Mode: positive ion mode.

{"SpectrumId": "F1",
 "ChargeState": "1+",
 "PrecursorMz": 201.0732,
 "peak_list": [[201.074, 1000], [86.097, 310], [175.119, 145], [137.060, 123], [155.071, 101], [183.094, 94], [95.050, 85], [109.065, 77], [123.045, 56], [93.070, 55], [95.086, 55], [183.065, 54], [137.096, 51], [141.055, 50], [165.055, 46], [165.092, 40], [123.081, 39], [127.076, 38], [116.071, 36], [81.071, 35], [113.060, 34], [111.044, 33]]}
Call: No confident formula. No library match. Retention time: 2.4 min.

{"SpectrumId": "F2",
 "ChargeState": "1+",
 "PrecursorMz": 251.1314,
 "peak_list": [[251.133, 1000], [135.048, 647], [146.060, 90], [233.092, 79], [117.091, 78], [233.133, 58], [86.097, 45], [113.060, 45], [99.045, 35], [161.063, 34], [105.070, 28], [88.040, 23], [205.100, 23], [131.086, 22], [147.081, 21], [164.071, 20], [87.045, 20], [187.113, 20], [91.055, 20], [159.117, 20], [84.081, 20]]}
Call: Small ions: 117.091 C6H13O2+, 86.097 C5H12N+. Ranked ion formulas (unconfirmed): C11H23O4S+ 0.12. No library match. Retention time: 2.4 min.

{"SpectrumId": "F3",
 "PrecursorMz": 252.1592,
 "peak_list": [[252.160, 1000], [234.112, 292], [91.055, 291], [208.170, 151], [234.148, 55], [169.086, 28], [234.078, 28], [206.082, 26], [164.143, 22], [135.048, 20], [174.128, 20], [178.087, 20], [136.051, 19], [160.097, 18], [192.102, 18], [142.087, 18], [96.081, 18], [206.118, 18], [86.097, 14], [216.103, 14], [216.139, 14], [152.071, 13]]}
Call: Best ion formula, uncertain: C14H22NO3+. Confidence 0.79. Retention time: 2.4 min.
Peak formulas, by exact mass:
- 252.160: C14H22NO3+ precursor
- 216.139: C14H18NO+
- 208.170: C13H22NO+
- 206.118: C12H16NO2+
- 192.102: C11H14NO2+
- 178.087: C10H12NO2+
- 174.128: C12H16N+
- 169.086: C9H13O3+
- 164.143: C11H18N+
- 160.097: C7H14NO3+
- 152.071: C8H10NO2+
- 142.087: C7H12NO2+
- 96.081: C6H10N+
- 91.055: C7H7+
- 86.097: C5H12N+

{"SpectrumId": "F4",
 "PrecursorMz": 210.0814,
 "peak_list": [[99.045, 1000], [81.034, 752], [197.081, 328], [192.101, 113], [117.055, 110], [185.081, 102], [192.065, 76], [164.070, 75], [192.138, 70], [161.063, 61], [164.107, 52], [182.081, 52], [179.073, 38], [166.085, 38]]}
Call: Small ions: 164.107 C10H14NO+, 117.055 C5H9O3+. No confident formula. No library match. Retention time: 2.4 min.

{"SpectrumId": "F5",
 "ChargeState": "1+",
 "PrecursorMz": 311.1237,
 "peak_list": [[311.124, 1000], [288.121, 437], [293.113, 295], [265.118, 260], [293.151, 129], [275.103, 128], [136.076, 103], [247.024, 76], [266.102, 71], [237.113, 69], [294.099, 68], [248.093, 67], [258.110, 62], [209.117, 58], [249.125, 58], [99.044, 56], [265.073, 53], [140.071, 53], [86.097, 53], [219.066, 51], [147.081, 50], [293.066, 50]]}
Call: Composition C14H19N2O6+; not identified further. Confidence 0.97. Retention time: 2.5 min.
Peak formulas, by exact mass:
- 311.124: C14H19N2O6+ precursor
- 294.099: C14H16NO6+
- 293.113: C14H17N2O5+
- 275.103: C14H15N2O4+
- 266.102: C13H16NO5+
- 265.118: C13H17N2O4+
- 258.110: C12H18O6+•
- 249.125: C13H17N2O3+
- 248.093: C13H14NO4+
- 237.113: C13H17O4+
- 219.066: C12H11O4+
- 209.117: C12H17O3+
- 147.081: C10H11O+
- 140.071: C7H10NO2+
- 136.076: C8H10NO+
- 99.044: C5H7O2+
- 86.097: C5H12N+

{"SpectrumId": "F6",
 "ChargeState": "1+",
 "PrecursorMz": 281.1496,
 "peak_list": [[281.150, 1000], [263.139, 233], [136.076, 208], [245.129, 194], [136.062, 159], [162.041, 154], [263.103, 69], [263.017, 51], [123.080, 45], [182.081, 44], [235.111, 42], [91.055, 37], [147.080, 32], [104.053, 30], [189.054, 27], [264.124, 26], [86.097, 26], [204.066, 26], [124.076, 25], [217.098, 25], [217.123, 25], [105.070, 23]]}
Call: Ion C14H21N2O4+, likely [M+H]+ of C14H20N2O4; structure open. Confidence 0.83. Retention time: 2.5 min.
Peak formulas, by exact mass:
- 281.150: C14H21N2O4+ precursor
- 264.124: C14H18NO4+
- 263.139: C14H19N2O3+
- 245.129: C14H17N2O2+
- 217.098: C12H13N2O2+
- 204.066: C11H10NO3+
- 189.054: C11H9O3+
- 182.081: C9H12NO3+
- 147.080: C10H11O+
- 136.076: C8H10NO+
- 124.076: C7H10NO+
- 123.080: C8H11O+
- 105.070: C8H9+
- 91.055: C7H7+
- 86.097: C5H12N+

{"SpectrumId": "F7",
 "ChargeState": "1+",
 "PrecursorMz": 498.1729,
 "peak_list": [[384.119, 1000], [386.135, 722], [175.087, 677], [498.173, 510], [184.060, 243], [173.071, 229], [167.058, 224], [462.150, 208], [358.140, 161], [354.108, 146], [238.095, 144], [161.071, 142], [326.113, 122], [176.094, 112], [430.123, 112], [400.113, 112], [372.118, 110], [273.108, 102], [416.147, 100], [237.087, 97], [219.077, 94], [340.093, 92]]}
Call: Likely calcium adduct ion: CaC17H34N2O12+. Confidence 0.53. Retention time: 2.5 min.

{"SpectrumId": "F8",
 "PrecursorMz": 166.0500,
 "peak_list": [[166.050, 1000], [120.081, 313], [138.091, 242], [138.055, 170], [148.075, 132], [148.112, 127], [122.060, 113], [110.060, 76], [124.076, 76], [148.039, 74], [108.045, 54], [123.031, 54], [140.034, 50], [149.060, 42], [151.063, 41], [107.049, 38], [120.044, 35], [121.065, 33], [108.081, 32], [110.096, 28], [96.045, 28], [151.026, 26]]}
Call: Best ion formula, uncertain: C8H8NO3+. Retention time: 2.5 min.

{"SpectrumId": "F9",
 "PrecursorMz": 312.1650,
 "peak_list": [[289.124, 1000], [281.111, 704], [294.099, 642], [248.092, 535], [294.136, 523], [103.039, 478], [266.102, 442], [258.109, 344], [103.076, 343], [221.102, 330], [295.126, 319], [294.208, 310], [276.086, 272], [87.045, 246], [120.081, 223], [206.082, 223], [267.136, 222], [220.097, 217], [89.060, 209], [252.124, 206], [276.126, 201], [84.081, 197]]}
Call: Best ion formula, uncertain: C12H26NO8+. This spectrum alone may not be enough to confirm it. Retention time: 2.6 min.

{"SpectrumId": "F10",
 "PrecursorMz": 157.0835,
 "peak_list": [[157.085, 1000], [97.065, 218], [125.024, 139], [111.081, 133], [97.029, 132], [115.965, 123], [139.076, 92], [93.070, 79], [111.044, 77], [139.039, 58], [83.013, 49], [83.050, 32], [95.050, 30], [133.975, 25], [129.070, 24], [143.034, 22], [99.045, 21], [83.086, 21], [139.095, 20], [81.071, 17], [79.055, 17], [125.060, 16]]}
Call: Small ions: 111.044 C6H7O2+, 99.045 C5H7O2+, 97.029 C5H5O2+, 83.050 C5H7O+, 83.013 C4H3O2+. No confident formula. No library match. Retention time: 2.6 min.

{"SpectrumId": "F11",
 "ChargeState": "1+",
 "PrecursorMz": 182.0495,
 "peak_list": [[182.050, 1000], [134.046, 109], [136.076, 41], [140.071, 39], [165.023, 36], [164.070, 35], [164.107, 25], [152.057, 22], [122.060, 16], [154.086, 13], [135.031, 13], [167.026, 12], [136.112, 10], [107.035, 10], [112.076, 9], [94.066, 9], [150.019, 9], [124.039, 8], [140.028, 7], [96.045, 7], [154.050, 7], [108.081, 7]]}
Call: Ion C6H8N5S+, likely [M+H]+ of C6H7N5S; structure open. Retention time: 2.6 min.

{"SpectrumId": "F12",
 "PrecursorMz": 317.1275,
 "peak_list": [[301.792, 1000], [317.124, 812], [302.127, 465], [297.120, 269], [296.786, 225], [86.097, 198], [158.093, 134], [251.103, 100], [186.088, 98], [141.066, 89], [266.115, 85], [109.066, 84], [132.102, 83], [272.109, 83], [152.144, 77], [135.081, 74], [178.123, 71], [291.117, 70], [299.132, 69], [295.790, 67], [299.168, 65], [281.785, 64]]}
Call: Small ions: 158.093 C6H12N3O2+, 152.144 C10H18N+, 141.066 C6H9N2O2+, 135.081 C9H11O+, 132.102 C6H14NO2+, 109.066 C7H9O+, 86.097 C5H12N+. Often a marker: 86.097 (leucine or isoleucine immonium); isomers are possible. No confident formula. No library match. Retention time: 2.7 min.

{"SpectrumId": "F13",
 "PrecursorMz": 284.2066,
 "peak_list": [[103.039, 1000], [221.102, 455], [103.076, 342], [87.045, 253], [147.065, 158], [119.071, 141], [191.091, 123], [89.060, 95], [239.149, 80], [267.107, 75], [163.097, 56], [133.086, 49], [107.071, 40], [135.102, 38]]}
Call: Best ion formula, uncertain: C12H30NO6+. Confidence 0.59. Retention time: 2.8 min.
Peak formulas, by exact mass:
- 239.149: C10H23O6+
- 147.065: C6H11O4+
- 133.086: C6H13O3+
- 119.071: C5H11O3+
- 107.071: C4H11O3+
- 103.076: C5H11O2+
- 103.039: C4H7O3+
- 89.060: C4H9O2+
- 87.045: C4H7O2+

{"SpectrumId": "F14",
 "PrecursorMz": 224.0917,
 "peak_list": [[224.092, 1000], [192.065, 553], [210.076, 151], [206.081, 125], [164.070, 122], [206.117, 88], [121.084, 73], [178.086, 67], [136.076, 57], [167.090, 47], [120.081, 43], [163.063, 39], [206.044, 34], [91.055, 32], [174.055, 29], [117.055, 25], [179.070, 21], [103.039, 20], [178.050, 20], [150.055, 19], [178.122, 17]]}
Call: Ion C11H14NO4+, likely [M+H]+ of C11H13NO4; structure open. Confidence 0.77. Retention time: 2.8 min.
Peak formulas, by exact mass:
- 224.092: C11H14NO4+ precursor
- 210.076: C10H12NO4+
- 206.081: C11H12NO3+
- 192.065: C10H10NO3+
- 178.086: C10H12NO2+
- 174.055: C10H8NO2+
- 164.070: C9H10NO2+
- 136.076: C8H10NO+
- 120.081: C8H10N+
- 117.055: C5H9O3+
- 91.055: C7H7+

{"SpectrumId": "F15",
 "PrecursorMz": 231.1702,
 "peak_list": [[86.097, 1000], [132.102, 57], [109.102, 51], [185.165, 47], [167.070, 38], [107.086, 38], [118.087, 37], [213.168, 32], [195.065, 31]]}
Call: [M+H]+ of C11H22N2O3; a weak lead is H-Ile-Val-OH, CCC(C)C(N)C(=O)NC(C(=O)O)C(C)C or something close to it. Class: Carboxylic acids and derivatives. Confidence 0.54. Retention time: 2.8 min.
Chance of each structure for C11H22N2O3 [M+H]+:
- H-Ile-Val-OH, CCC(C)C(N)C(=O)NC(C(=O)O)C(C)C 0.49
- Leucylvaline, CC(C)CC(N)C(=O)NC(C(=O)O)C(C)C 0.06
- other 0.45
Peak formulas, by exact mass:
- 185.165: C10H21N2O+
- 132.102: C6H14NO2+
- 109.102: C8H13+
- 86.097: C5H12N+

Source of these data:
Source given for the study: environmental samples
Instrument: Q Exactive
Preparation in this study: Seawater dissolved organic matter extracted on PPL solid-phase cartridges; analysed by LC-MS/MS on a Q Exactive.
Sample metadata: setting: coastal survey (SMART); extract: PPL solid phase extraction; material: seawater dissolved organic matter (PPL extract)
Dataset: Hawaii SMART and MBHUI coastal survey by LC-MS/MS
